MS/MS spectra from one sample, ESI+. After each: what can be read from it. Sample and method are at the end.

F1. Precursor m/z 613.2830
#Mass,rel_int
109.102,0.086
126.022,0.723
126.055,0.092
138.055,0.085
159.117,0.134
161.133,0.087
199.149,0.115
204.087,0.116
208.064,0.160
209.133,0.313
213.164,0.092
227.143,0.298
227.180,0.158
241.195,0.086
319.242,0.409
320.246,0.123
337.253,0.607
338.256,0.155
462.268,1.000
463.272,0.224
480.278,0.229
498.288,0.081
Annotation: Ion formula C26H49N2O10S2+; adduct and structure open. Likely class: Steroids and steroid derivatives. Estimated probability 0.99. Retention time: 3.6 min.
Peaks: 241.195: C18H25+; 227.180: C17H23+; 227.143: C16H19O+; 213.164: C16H21+; 208.064: C7H14NO4S+; 199.149: C15H19+; 161.133: C12H17+; 159.117: C12H15+; 138.055: C7H8NO2+; 126.055: C6H8NO2+; 126.022: C2H8NO3S+; 109.102: C8H13+

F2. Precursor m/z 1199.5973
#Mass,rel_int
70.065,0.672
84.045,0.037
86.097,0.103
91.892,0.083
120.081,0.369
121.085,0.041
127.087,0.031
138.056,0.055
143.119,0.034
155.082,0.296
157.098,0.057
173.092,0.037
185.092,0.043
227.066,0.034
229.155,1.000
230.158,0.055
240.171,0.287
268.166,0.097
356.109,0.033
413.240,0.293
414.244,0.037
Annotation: Fragments with one fitting formula: 157.098 C7H13N2O2+, 155.082 C7H11N2O2+, 138.056 C7H8NO2+, 120.081 C8H10N+, 86.097 C5H12N+, 70.065 C4H8N+. Retention time: 3.5 min.

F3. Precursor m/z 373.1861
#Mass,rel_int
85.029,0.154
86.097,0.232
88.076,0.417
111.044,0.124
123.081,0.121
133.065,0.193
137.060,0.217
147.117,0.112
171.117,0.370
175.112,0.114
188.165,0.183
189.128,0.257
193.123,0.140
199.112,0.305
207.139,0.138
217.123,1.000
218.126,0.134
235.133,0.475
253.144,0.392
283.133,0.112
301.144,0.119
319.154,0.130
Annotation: Precursor loses 3 H2O to 319.154, C6H12O6 to 193.123. Fragments with one fitting formula: 171.117 C13H15+, 147.117 C11H15+, 137.060 C8H9O2+, 123.081 C8H11O+, 111.044 C6H7O2+, 88.076 C4H10NO+, 86.097 C5H12N+, 85.029 C4H5O2+. Retention time: 3.5 min.

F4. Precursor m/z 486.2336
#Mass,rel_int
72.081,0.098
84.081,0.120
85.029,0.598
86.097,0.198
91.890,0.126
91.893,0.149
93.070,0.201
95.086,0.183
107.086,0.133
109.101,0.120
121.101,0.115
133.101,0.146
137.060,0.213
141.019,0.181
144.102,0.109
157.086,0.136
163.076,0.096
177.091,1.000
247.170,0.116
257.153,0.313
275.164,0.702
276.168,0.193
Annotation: Tentative composition C23H36NO10+. Estimated probability 0.80. Retention time: 3.7 min.
Peaks: 275.164: C17H23O3+; 257.153: C17H21O2+; 247.170: C16H23O2+; 177.091: C11H13O2+; 163.076: C10H11O2+; 157.086: C8H13O3+; 141.019: C6H5O4+; 137.060: C8H9O2+; 133.101: C10H13+; 121.101: C9H13+; 109.101: C8H13+; 107.086: C8H11+; 95.086: C7H11+; 93.070: C7H9+; 85.029: C4H5O2+

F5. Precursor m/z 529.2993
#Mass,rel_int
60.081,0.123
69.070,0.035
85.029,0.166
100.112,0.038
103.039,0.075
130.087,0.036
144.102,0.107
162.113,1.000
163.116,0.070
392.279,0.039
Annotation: Fragments with one fitting formula: 162.113 C7H16NO3+, 144.102 C7H14NO2+, 103.039 C4H7O3+, 85.029 C4H5O2+, 60.081 C3H10N+. Retention time: 3.5 min.

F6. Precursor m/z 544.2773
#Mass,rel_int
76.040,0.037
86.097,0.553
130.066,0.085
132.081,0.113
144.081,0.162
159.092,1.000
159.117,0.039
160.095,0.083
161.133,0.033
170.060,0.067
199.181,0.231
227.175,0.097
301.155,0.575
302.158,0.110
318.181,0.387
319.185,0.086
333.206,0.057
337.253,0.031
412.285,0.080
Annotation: C27H38N5O7+; most likely C27H37N5O7 as [M+H]+. No structure assigned. Estimated probability 0.76. Retention time: 3.5 min.
Peaks: 333.206: C20H29O4+; 318.181: C17H24N3O3+; 301.155: C17H21N2O3+; 227.175: C12H23N2O2+; 199.181: C11H23N2O+; 170.060: C11H8NO+; 159.092: C10H11N2+; 144.081: C10H10N+; 132.081: C9H10N+; 130.066: C9H8N+; 86.097: C5H12N+

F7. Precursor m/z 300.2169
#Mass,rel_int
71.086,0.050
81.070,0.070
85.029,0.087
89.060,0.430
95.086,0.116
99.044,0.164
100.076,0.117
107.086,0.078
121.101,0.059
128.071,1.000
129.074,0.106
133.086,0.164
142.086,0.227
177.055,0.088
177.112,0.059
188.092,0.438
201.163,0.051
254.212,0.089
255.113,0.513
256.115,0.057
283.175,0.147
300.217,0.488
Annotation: C16H30NO4+; most likely C16H29NO4 as [M+H]+. No structure assigned. Estimated probability 0.71. Retention time: 3.8 min.
Peaks: 300.217: precursor; 254.212: C15H28NO2+ (loss of CH2O2); 201.163: C15H21+ (loss of CH9NO4); 188.092: C8H14NO4+; 142.086: C7H12NO2+; 128.071: C6H10NO2+; 121.101: C9H13+; 107.086: C8H11+; 100.076: C5H10NO+; 99.044: C5H7O2+; 95.086: C7H11+; 85.029: C4H5O2+; 81.070: C6H9+; 71.086: C5H11+

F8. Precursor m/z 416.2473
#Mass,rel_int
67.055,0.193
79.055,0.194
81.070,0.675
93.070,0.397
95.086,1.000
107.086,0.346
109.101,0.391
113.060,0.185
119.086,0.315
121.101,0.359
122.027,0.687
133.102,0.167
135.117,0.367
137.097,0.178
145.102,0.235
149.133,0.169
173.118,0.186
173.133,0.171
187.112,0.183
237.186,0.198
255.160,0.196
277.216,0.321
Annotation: C21H38NO5S+; most likely C21H37NO5S as [M+H]+. No structure assigned. Estimated probability 0.77. Retention time: 3.7 min.
Peaks: 277.216: C18H29O2+; 255.160: C14H23O4+; 237.186: C15H25O2+; 187.112: C13H15O+; 173.133: C13H17+; 173.118: C9H17O3+; 149.133: C11H17+; 145.102: C11H13+; 137.097: C9H13O+; 135.117: C10H15+; 133.102: C10H13+; 122.027: C3H8NO2S+; 121.101: C9H13+; 119.086: C9H11+; 113.060: C6H9O2+; 109.101: C8H13+; 107.086: C8H11+; 95.086: C7H11+; 93.070: C7H9+; 81.070: C6H9+; 79.055: C6H7+; 67.055: C5H7+

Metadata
Sample origin: Homo sapiens
Acquired on: Q Exactive
Preparation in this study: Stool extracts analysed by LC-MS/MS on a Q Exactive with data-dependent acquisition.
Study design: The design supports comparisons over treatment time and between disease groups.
Sample metadata: clinical group: Crohn's disease; time: week 1; material: feces
Study: Untargeted Metabolomics Samples UCSD
Tags: untargeted metabolomics, LCMS
